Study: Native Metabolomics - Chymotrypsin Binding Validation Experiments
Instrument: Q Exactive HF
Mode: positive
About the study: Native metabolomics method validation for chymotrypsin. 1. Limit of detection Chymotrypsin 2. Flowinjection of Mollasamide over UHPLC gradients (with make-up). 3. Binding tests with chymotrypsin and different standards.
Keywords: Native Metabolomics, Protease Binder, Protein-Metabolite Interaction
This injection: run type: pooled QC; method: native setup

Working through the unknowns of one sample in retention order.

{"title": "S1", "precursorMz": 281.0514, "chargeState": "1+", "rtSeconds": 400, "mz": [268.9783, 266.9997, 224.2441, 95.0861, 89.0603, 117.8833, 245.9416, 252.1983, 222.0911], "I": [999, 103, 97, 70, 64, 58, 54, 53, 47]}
Likely siloxane background ion. A better scan would help confirm this.

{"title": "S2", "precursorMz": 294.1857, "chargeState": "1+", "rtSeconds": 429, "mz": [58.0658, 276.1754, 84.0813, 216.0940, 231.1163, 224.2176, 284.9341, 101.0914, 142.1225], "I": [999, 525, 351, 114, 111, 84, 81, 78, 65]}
[M+H]+ of C20H23NO; best candidate, uncertain: E-10-Hydroxyamitriptyline, CN(C)CCC=C1c2ccccc2CC(O)c2ccccc21. Likely class: Dibenzocycloheptenes.
Assigned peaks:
  58.0658 C3H8N+
  84.0813 C5H10N+
  142.1225 C8H16NO+
  216.0940 C17H12+•
  276.1754 C20H22N+ (loss of H2O)
Possible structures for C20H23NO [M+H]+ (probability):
  E-10-Hydroxyamitriptyline, CN(C)CCC=C1c2ccccc2CC(O)c2ccccc21: 0.69
  CN(C)CCCC1(O)c2ccccc2C=Cc2ccccc21: 0.07
  none of these: 0.24

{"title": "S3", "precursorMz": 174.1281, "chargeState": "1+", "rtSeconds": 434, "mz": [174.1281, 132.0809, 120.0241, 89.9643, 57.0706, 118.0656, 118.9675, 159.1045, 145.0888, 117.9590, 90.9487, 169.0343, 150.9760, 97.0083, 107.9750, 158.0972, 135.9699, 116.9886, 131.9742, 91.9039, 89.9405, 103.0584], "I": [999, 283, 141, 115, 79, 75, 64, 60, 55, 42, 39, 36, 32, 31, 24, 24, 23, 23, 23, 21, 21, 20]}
Likely 2,2,4-Trimethyl-1,2-dihydroquinoline, CC1=CC(C)(C)Nc2ccccc21 (C12H15N, [M+H]+).
Assigned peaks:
  57.0706 C4H9+
  118.0656 C8H8N+ (loss of C4H8)
  132.0809 C9H10N+ (loss of C3H6)
  145.0888 C10H11N+•
  158.0972 C11H12N+ (loss of CH4)
  159.1045 C11H13N+•
  174.1281 precursor
Possible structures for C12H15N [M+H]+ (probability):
  2,2,4-Trimethyl-1,2-dihydroquinoline, CC1=CC(C)(C)Nc2ccccc21: 0.71
  3-tert-butyl-1H-indole, CC(C)(C)c1c[nH]c2ccccc12: 0.06
  2-tert-butyl-3H-indole, CC(C)(C)C1=Nc2ccccc2C1: 0.04
  none of these: 0.19

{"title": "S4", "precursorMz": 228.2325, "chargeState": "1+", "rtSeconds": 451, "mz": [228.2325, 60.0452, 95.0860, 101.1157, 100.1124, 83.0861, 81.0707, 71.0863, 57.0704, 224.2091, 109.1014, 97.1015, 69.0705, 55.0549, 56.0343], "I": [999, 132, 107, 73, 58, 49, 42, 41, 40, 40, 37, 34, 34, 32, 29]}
Ion C14H30NO+, likely [M+H]+ of C14H29NO; structure open.
Assigned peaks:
  55.0549 C4H7+
  57.0704 C4H9+
  60.0452 C2H6NO+
  69.0705 C5H9+
  71.0863 C5H11+
  81.0707 C6H9+
  83.0861 C6H11+
  95.0860 C7H11+
  97.1015 C7H13+
  100.1124 C6H14N+
  109.1014 C8H13+
  228.2325 precursor
Possible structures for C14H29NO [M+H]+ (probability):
  2-aminotetradec-3-en-1-ol, CCCCCCCCCCC=CC(N)CO: 0.07
  none of these: 0.93

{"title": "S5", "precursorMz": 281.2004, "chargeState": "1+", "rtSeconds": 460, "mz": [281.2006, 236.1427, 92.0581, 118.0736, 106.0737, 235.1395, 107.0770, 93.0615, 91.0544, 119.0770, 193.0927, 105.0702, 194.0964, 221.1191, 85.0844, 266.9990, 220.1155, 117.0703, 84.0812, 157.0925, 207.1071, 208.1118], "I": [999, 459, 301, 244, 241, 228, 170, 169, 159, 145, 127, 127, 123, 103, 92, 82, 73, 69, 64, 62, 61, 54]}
Mass differences fit C2H7N to 236.1427. Small ions: 117.0703 C9H9+, 105.0702 C8H9+, 91.0544 C7H7+, 84.0812 C5H10N+.

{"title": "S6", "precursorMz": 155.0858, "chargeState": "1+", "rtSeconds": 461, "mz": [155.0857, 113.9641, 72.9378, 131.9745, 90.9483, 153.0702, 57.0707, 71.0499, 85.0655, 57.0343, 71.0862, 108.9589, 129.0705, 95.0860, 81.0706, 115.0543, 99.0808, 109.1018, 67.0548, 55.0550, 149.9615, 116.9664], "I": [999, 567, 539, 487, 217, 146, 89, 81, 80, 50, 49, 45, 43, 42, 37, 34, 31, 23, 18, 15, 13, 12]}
Ion formula probably C12H11+. Possibly formed in the source. Much of the strong signal is not assigned to this ion.

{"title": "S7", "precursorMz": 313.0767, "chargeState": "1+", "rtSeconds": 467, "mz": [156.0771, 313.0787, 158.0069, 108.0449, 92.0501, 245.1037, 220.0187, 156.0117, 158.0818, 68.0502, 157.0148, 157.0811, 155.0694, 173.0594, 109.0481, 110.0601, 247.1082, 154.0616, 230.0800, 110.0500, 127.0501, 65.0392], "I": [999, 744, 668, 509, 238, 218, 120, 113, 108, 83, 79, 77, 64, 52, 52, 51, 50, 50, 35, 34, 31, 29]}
Small ions: 158.0818 C7H12NO3+, 156.0771 C6H10N3O2+, 110.0601 C6H8NO+, 108.0449 C6H6NO+, 92.0501 C6H6N+. Ranked ion formulas (unconfirmed): C12H14FN4O3S+, score 0.26.

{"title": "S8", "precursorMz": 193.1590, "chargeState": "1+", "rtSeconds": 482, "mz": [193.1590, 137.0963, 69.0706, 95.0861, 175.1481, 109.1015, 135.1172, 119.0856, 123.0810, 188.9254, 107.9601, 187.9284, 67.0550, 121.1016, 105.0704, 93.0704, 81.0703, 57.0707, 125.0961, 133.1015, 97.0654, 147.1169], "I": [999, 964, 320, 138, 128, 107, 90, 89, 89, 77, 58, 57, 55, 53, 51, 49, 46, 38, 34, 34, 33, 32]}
[M+H]+ of C13H20O; best candidate, uncertain: Ionone, CC(=O)C=CC1C(C)=CCCC1(C)C.
Assigned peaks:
  67.0550 C5H7+
  69.0706 C5H9+
  81.0703 C6H9+
  93.0704 C7H9+
  95.0861 C7H11+ (loss of C6H10O)
  105.0704 C8H9+ (loss of C5H12O)
  109.1015 C8H13+ (loss of C5H8O)
  119.0856 C9H11+ (loss of C4H10O)
  121.1016 C9H13+ (loss of C4H8O)
  123.0810 C8H11O+ (loss of C5H10)
  135.1172 C10H15+ (loss of C3H6O)
  137.0963 C9H13O+ (loss of C4H8)
  175.1481 C13H19+ (loss of H2O)
  193.1590 precursor
Possible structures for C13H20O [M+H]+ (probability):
  Ionone, CC(=O)C=CC1C(C)=CCCC1(C)C: 0.54
  Cycloionone, CC1=CC=C2C(C)(C)CCCC2(C)O1: 0.06
  none of these: 0.40

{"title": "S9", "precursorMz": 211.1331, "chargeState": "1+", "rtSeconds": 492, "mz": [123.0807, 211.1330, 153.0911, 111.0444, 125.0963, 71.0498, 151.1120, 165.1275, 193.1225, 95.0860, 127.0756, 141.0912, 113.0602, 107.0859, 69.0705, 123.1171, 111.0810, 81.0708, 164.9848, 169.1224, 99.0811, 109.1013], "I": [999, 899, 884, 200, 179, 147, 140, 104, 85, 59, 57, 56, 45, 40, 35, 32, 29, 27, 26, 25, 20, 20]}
Ion C12H19O3+, likely [M+H]+ of C12H18O3; structure open.
Assigned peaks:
  71.0498 C4H7O+
  95.0860 C7H11+
  107.0859 C8H11+
  111.0444 C6H7O2+
  113.0602 C6H9O2+ (loss of C6H10O)
  123.0807 C8H11O+ (loss of C4H8O2)
  125.0963 C8H13O+ (loss of C4H6O2)
  127.0756 C7H11O2+ (loss of C5H8O)
  141.0912 C8H13O2+ (loss of C4H6O)
  151.1120 C10H15O+ (loss of C2H4O2)
  153.0911 C9H13O2+ (loss of C3H6O)
  165.1275 C11H17O+ (loss of CH2O2)
  193.1225 C12H17O2+ (loss of H2O)
  211.1330 precursor

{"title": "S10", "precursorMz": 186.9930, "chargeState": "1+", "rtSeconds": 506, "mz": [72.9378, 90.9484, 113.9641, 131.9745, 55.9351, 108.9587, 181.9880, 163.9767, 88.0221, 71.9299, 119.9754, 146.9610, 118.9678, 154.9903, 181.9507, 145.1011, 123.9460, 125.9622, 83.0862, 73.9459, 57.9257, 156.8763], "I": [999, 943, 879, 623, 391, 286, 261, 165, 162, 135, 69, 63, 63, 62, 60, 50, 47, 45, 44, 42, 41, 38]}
Likely inorganic or metal-containing ion.

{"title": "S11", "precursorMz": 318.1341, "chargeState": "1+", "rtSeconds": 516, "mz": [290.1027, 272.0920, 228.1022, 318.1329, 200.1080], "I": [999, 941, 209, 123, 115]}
Ion C17H20NO5+, likely [M+H]+ of C17H19NO5; structure open.
Assigned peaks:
  200.1080 C13H14NO+
  228.1022 C14H14NO2+ (loss of C3H6O3)
  272.0920 C15H14NO4+ (loss of C2H6O)
  290.1027 C15H16NO5+ (loss of C2H4)
  318.1329 precursor

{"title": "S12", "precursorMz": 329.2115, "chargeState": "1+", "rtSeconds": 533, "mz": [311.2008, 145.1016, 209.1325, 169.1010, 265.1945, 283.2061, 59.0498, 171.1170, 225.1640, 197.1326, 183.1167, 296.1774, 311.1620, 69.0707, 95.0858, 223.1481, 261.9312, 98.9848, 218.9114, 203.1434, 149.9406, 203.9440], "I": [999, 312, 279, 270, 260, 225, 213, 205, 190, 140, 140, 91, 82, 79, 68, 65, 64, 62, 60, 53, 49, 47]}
Ion formula C21H29O3+; adduct and structure open. Likely class: Prenol lipids.
Assigned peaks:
  59.0498 C3H7O+
  69.0707 C5H9+
  95.0858 C7H11+
  145.1016 C11H13+
  169.1010 C13H13+
  171.1170 C13H15+
  183.1167 C14H15+
  197.1326 C15H17+
  203.1434 C14H19O+
  209.1325 C16H17+
  223.1481 C17H19+
  225.1640 C17H21+
  283.2061 C20H27O+ (loss of CH2O2)

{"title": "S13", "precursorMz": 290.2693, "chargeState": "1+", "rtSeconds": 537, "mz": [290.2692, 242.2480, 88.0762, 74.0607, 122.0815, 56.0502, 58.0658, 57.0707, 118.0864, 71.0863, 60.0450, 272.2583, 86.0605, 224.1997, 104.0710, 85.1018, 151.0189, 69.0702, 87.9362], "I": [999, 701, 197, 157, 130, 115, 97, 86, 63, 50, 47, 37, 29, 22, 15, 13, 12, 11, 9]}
Ion C16H36NO3+, likely [M+H]+ of C16H35NO3; structure open. Likely class: Organonitrogen compounds.
Assigned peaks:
  56.0502 C3H6N+
  57.0707 C4H9+
  58.0658 C3H8N+
  60.0450 C2H6NO+
  71.0863 C5H11+
  74.0607 C3H8NO+
  86.0605 C4H8NO+
  88.0762 C4H10NO+
  118.0864 C5H12NO2+
  122.0815 C4H12NO3+
  242.2480 C15H32NO+ (loss of CH4O2)
  290.2692 precursor
Possible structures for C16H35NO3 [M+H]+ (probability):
  N,N-bis(2-hydroxyethyl)dodecan-1-amine oxide, CCCCCCCCCCCC[N+]([O-])(CCO)CCO: 0.49
  none of these: 0.51

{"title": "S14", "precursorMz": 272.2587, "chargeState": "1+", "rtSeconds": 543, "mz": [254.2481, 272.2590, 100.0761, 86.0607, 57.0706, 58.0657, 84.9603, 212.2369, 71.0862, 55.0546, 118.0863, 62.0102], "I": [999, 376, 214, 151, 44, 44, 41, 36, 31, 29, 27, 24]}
Ion C16H34NO2+, likely [M+H]+ of C16H33NO2; structure open.
Assigned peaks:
  57.0706 C4H9+
  58.0657 C3H8N+
  86.0607 C4H8NO+
  100.0761 C5H10NO+
  254.2481 C16H32NO+ (loss of H2O)
  272.2590 precursor
Possible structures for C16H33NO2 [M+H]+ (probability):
  CCCCCCCCCCCCN1CCOC(O)C1 (in silico): 0.11
  none of these: 0.89

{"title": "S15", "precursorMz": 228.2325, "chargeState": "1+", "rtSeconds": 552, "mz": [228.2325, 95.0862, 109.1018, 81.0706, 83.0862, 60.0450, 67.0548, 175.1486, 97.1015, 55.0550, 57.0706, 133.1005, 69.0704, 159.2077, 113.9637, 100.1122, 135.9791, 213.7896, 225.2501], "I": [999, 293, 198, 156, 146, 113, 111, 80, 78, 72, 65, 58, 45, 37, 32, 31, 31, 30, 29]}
Ion C14H30NO+, likely [M+H]+ of C14H29NO; structure open.
Assigned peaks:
  55.0550 C4H7+
  57.0706 C4H9+
  60.0450 C2H6NO+
  67.0548 C5H7+
  69.0704 C5H9+
  81.0706 C6H9+
  83.0862 C6H11+
  95.0862 C7H11+
  97.1015 C7H13+
  100.1122 C6H14N+
  109.1018 C8H13+
  228.2325 precursor

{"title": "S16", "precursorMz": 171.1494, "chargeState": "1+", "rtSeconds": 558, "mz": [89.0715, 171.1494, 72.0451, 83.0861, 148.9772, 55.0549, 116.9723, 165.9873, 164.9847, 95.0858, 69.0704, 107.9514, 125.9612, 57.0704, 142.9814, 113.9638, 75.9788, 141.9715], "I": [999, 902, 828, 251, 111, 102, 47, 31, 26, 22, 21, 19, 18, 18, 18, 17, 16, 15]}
Ion C9H19N2O+, likely [M+H]+ of C9H18N2O; structure open.
Assigned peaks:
  55.0549 C4H7+
  72.0451 C3H6NO+ (loss of C6H13N)
  83.0861 C6H11+ (loss of C3H8N2O)
  89.0715 C3H9N2O+ (loss of C6H10)
  171.1494 precursor
Possible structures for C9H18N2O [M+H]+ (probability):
  3-Cyclohexyl-1,1-dimethylurea, CN(C)C(=O)NC1CCCCC1: 0.24
  none of these: 0.76

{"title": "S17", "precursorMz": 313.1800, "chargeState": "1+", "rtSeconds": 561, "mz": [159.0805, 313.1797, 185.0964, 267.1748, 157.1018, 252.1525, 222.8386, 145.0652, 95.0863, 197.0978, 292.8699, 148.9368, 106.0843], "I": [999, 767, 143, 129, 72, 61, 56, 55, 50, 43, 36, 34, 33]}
Ion C20H25O3+, likely [M+H]+ of C20H24O3; structure open. Likely class: Prenol lipids.
Assigned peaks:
  95.0863 C7H11+
  145.0652 C10H9O+
  157.1018 C12H13+
  159.0805 C11H11O+
  185.0964 C13H13O+
  197.0978 C14H13O+
  267.1748 C19H23O+ (loss of CH2O2)
  313.1797 precursor
Possible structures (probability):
  C=C(C)c1ccc2c(c1)C(=O)CC1C(C)(C(=O)O)CCCC21C as [M+H]+ (in silico): 0.09
  15-Hydroxy-7-oxodehydroabietic acid, CC(C)(O)c1ccc2c(c1)C(=O)CC1C(C)(C(=O)O)CCCC21C as [M+H-H2O]+: 0.08
  none of these: 0.83

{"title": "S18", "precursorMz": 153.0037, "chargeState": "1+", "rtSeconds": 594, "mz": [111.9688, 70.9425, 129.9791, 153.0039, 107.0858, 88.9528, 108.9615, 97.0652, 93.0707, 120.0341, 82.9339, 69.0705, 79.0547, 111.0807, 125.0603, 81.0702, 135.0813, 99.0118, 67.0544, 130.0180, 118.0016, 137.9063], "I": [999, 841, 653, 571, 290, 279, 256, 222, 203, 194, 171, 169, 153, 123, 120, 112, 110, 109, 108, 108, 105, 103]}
No annotation.

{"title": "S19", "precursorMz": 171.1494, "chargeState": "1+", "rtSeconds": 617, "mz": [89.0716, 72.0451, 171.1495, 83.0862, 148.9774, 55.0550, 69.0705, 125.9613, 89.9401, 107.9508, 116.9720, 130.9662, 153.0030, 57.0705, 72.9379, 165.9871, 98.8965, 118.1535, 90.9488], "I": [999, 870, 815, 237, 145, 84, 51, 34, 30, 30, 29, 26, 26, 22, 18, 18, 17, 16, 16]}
Ion C9H19N2O+, likely [M+H]+ of C9H18N2O; structure open.
Assigned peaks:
  55.0550 C4H7+
  69.0705 C5H9+
  72.0451 C3H6NO+ (loss of C6H13N)
  83.0862 C6H11+ (loss of C3H8N2O)
  89.0716 C3H9N2O+ (loss of C6H10)
  171.1495 precursor
Possible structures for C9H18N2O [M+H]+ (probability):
  3-Cyclohexyl-1,1-dimethylurea, CN(C)C(=O)NC1CCCCC1: 0.23
  none of these: 0.77

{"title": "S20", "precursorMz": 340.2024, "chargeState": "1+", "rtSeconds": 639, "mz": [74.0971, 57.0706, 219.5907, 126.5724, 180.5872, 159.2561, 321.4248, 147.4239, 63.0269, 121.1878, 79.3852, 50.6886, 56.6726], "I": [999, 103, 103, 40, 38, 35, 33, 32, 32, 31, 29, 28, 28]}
Ion C20H26N3O2+, likely [M+H]+ of C20H25N3O2; structure open.
Assigned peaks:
  57.0706 C4H9+
  74.0971 C4H12N+

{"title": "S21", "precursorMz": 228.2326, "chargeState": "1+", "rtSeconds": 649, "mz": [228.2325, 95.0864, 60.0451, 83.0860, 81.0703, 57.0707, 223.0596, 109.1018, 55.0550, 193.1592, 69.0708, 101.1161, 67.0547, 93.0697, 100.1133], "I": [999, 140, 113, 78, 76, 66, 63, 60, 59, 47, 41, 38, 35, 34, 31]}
Ion C14H30NO+, likely [M+H]+ of C14H29NO; structure open.
Assigned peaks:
  55.0550 C4H7+
  57.0707 C4H9+
  60.0451 C2H6NO+
  67.0547 C5H7+
  69.0708 C5H9+
  81.0703 C6H9+
  83.0860 C6H11+
  93.0697 C7H9+
  95.0864 C7H11+
  100.1133 C6H14N+
  109.1018 C8H13+
  228.2325 precursor
Possible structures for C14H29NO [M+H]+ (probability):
  2-aminotetradec-3-en-1-ol, CCCCCCCCCCC=CC(N)CO: 0.07
  none of these: 0.93

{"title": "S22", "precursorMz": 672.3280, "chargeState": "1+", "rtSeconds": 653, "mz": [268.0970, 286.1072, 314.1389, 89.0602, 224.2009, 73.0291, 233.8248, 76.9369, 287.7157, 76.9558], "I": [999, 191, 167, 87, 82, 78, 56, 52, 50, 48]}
Small ions: 89.0602 C4H9O2+, 73.0291 C3H5O2+.
